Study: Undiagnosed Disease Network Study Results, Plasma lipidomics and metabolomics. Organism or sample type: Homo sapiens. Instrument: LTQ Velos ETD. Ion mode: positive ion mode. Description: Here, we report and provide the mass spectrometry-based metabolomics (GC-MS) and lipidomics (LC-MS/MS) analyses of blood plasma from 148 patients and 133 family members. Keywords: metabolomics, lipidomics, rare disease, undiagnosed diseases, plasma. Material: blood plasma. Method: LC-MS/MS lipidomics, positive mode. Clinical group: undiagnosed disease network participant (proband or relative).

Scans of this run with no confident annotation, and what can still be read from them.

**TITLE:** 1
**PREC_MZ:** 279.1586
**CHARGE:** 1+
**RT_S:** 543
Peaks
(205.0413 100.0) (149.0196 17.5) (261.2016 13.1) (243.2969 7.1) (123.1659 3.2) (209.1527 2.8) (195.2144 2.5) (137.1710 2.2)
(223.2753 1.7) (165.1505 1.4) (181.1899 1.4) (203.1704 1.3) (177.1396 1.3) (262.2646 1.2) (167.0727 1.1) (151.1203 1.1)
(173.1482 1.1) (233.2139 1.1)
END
The ion is C16H23O4+. A better scan would help confirm this. Some main peaks are unassigned, so the spectrum may be mixed.

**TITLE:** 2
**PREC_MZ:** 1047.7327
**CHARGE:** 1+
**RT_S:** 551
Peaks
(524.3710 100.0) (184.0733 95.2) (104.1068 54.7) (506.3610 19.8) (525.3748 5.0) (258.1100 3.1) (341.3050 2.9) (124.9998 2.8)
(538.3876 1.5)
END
The ion is C52H109N2O14P2+.
Annotated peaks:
- 184.0733: C5H15NO4P+
- 104.1068: C5H14NO+

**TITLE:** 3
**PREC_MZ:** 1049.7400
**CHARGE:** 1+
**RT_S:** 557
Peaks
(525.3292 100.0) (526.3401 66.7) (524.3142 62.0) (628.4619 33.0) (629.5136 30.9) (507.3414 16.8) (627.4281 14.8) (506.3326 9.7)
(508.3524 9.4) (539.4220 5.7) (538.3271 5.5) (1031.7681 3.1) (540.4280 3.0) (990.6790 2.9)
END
The ion is C52H109N2O14P2+. What was isolated is the M+2 isotope of that ion.

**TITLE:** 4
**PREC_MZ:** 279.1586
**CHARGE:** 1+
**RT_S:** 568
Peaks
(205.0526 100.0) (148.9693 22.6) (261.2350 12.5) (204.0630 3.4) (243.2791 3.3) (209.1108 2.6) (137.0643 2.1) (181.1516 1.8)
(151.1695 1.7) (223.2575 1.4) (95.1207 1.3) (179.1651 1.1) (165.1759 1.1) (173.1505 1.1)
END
The ion is C16H23O4+. A better scan would help confirm this. Some main peaks are unassigned, so the spectrum may be mixed.

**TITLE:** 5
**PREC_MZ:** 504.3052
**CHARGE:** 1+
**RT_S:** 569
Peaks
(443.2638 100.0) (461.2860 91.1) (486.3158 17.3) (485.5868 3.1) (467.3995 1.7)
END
The ion is C23H48NNaO7P+. A better scan would help confirm this. Some main peaks are unassigned, so the spectrum may be mixed.

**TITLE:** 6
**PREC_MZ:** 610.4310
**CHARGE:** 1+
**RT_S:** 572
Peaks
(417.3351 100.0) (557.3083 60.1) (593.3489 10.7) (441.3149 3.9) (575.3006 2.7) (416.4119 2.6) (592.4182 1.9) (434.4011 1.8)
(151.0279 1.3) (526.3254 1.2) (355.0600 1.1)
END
Likely formula C34H56O8 ([M+NH4]+, ion C34H60NO8+). A better scan would help confirm this.
Annotated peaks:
- 417.3351: C27H45O3+
Structure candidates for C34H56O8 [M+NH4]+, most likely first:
- 0.11 Cc1c(OC2OC(C(=O)O)C(O)C(O)C2O)cc2c(c1C)OC(C)(CCCC(C)CCCC(C)CCCC(C)C)CC2 (in silico)
- 0.89 other

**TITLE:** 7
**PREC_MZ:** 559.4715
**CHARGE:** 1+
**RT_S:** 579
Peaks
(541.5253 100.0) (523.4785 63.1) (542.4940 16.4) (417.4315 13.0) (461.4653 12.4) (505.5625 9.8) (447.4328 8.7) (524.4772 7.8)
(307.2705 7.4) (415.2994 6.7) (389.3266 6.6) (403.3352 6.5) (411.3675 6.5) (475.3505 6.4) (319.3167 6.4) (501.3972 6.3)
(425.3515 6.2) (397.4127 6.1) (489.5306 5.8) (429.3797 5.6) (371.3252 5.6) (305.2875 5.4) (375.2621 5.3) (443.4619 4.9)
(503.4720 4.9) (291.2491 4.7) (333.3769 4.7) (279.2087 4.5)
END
The ion is C36H63O4+. A better scan would help confirm this. Some main peaks are unassigned, so the spectrum may be mixed.

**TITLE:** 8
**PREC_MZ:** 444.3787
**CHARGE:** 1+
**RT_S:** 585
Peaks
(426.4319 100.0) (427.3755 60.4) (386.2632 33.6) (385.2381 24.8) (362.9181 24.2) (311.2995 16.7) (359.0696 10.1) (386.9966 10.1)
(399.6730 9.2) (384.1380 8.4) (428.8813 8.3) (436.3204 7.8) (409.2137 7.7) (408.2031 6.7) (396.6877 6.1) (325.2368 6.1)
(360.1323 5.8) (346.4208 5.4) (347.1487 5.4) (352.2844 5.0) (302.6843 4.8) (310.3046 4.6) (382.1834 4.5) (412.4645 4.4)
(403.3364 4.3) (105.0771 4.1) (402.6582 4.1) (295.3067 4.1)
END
Tentative composition C24H50N3O4+. A better scan would help confirm this. Some main peaks are unassigned, so the spectrum may be mixed.

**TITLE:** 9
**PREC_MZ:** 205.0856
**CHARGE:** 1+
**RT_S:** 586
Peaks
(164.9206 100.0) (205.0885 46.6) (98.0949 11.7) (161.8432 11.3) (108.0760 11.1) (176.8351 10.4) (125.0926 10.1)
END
Tentative composition C12H13O3+. A better scan would help confirm this.

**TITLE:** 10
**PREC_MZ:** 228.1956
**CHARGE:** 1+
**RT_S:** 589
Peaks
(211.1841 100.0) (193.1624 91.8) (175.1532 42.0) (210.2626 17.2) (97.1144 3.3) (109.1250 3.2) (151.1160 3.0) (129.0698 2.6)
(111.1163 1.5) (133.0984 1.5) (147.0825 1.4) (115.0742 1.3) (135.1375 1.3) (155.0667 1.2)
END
The ion is C13H26NO2+. A better scan would help confirm this. Some main peaks are unassigned, so the spectrum may be mixed.

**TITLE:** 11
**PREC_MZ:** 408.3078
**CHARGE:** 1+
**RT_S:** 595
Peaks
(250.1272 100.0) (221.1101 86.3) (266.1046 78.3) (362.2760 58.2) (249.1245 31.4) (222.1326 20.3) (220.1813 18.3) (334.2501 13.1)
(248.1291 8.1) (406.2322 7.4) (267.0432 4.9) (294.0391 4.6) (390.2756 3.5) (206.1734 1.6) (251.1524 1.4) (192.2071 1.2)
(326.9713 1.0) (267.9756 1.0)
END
Tentative composition C22H43NNaO4+. Another ion of the same compound would help confirm this. Some main peaks are unassigned, so the spectrum may be mixed.

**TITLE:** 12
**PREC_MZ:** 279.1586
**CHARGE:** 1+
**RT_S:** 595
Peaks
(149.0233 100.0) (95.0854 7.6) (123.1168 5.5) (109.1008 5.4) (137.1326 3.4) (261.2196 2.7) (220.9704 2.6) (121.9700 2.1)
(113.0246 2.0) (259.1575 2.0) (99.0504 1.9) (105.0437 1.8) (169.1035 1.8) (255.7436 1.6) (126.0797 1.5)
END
Tentatively Dibutyl phthalate, CCCCOC(=O)c1ccccc1C(=O)OCCCC or a related isomer (C16H22O4, [M+H]+).
Annotated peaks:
- 149.0233: C8H5O3+
- 123.1168: C9H15+
- 109.1008: C8H13+
- 95.0854: C7H11+
Structure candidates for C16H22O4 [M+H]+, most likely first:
- 0.51 Dibutyl phthalate, CCCCOC(=O)c1ccccc1C(=O)OCCCC
- 0.07 Diisobutyl phthalate, CC(C)COC(=O)c1ccccc1C(=O)OCC(C)C
- 0.05 MEHP, CCCCC(CC)COC(=O)c1ccccc1C(=O)O
- 0.37 other

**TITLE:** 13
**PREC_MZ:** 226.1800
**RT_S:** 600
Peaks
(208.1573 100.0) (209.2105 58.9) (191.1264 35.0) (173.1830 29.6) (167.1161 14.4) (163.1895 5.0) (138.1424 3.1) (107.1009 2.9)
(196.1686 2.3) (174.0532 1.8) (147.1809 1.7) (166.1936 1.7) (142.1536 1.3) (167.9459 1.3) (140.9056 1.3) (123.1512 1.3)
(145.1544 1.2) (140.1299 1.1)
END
The ion is C13H24NO2+. A better scan would help confirm this. Some main peaks are unassigned, so the spectrum may be mixed.

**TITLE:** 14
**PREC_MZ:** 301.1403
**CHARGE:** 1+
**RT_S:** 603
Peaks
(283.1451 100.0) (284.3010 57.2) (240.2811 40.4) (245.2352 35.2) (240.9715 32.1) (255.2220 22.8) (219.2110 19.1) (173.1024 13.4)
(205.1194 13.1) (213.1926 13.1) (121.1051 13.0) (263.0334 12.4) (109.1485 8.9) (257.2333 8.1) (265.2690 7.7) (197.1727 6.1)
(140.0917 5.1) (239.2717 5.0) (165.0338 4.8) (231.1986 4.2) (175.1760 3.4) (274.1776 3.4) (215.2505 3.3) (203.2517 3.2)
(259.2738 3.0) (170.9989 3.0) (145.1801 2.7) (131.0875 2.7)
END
Tentative composition C16H22NaO4+. A better scan would help confirm this. Some main peaks are unassigned, so the spectrum may be mixed.

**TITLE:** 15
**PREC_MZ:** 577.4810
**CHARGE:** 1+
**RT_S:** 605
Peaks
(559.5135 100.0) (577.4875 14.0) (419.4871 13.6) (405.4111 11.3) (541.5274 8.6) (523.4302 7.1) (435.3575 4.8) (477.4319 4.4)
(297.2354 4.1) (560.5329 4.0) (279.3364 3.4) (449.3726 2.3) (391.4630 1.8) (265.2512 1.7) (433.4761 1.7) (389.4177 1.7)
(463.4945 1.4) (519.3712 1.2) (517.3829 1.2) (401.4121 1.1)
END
Tentative composition C36H65O5+. A better scan would help confirm this. Some main peaks are unassigned, so the spectrum may be mixed.
